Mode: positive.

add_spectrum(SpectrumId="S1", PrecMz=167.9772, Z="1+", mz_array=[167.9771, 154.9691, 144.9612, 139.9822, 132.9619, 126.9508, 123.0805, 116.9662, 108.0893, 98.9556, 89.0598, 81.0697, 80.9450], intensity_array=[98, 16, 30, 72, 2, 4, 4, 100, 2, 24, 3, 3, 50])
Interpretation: Reads as inorganic or metal-containing ion. (p = 0.80). It comes off at 3.0 min.

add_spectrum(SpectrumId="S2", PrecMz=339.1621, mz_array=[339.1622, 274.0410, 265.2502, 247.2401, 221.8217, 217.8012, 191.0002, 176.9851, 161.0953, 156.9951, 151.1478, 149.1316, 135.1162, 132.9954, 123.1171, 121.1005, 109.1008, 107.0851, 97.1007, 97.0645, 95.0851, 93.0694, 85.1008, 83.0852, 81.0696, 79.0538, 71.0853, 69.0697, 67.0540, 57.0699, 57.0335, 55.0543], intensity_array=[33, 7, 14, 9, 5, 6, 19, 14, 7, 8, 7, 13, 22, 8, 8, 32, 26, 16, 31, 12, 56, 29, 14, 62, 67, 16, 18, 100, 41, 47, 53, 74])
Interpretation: Candidate ion formulas, none certain: C18H27O4S+ (score 0.57, explains 90%). If C18H27O4S+: peaks explained: 161.0953 C11H13O+, 156.9951 C6H5O3S+, 151.1478 C11H19+, 149.1316 C11H17+, 135.1162 C10H15+, 132.9954 C4H5O3S+, 123.1171 C9H15+, 121.1005 C9H13+, 109.1008 C8H13+, 107.0851 C8H11+, 97.1007 C7H13+, 97.0645 C6H9O+, 95.0851 C7H11+, 93.0694 C7H9+, 85.1008 C6H13+, 83.0852 C6H11+, 81.0696 C6H9+, 79.0538 C6H7+, 71.0853 C5H11+, 69.0697 C5H9+, 67.0540 C5H7+, 57.0699 C4H9+, 57.0335 C3H5O+, 55.0543 C4H7+. It comes off at 8.7 min.

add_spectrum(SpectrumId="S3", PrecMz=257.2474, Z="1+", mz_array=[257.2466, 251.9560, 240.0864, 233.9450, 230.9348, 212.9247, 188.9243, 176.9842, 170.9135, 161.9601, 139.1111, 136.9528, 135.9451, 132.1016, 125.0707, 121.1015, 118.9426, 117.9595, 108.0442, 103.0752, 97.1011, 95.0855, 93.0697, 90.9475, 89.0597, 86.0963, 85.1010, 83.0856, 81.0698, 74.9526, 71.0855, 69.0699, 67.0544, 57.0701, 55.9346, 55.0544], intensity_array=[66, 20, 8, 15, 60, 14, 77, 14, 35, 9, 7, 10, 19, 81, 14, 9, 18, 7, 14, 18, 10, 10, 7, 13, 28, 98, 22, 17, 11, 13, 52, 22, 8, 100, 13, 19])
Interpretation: By mass alone: 103.0752 C5H11O2+, 97.1011 C7H13+, 89.0597 C4H9O2+, 85.1010 C6H13+, 83.0856 C6H11+, 71.0855 C5H11+, 69.0699 C5H9+, 57.0701 C4H9+, 55.0544 C4H7+. It comes off at 1.0 min.

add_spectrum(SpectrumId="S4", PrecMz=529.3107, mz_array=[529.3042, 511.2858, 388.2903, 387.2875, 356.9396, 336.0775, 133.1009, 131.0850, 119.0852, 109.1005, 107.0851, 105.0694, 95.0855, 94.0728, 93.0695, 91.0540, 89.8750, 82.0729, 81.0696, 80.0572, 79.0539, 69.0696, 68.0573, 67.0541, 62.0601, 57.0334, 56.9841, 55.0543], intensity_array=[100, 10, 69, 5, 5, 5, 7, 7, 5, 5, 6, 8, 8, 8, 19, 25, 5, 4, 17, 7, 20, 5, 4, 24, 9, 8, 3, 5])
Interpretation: Composition C27H47NO7P+; not identified further. The selected precursor is its M+1 isotope peak. (p = 0.95). It comes off at 7.4 min.

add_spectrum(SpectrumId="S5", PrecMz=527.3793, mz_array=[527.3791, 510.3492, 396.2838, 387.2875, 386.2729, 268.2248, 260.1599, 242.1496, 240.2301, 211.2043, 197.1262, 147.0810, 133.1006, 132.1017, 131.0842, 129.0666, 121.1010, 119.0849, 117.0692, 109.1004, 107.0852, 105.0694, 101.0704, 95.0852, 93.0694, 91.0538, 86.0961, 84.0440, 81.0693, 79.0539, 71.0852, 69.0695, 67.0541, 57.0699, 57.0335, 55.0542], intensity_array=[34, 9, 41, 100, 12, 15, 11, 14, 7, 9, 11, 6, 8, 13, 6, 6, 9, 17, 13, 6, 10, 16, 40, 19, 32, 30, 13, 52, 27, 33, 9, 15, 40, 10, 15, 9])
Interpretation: Candidate ion formulas, none certain: C27H51N4O6+ (score 0.78, explains 97%). If C27H51N4O6+: assigned ions: 396.2838 C21H38N3O4+, 387.2875 C25H39O3+, 260.1599 C11H22N3O4+, 242.1496 C11H20N3O3+, 211.2043 C14H27O+, 133.1006 C10H13+, 132.1017 C6H14NO2+, 131.0842 C10H11+, 121.1010 C9H13+, 119.0849 C9H11+, 117.0692 C9H9+, 109.1004 C8H13+, 107.0852 C8H11+, 105.0694 C8H9+, 101.0704 C4H9N2O+, 95.0852 C7H11+, 93.0694 C7H9+, 91.0538 C7H7+, 86.0961 C5H12N+, 84.0440 C4H6NO+, 81.0693 C6H9+, 79.0539 C6H7+, 71.0852 C5H11+, 69.0695 C5H9+, 67.0541 C5H7+, 57.0699 C4H9+, 57.0335 C3H5O+, 55.0542 C4H7+. It comes off at 7.5 min.

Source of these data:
Sample origin: Mus musculus
Instrument: Q Exactive
Title: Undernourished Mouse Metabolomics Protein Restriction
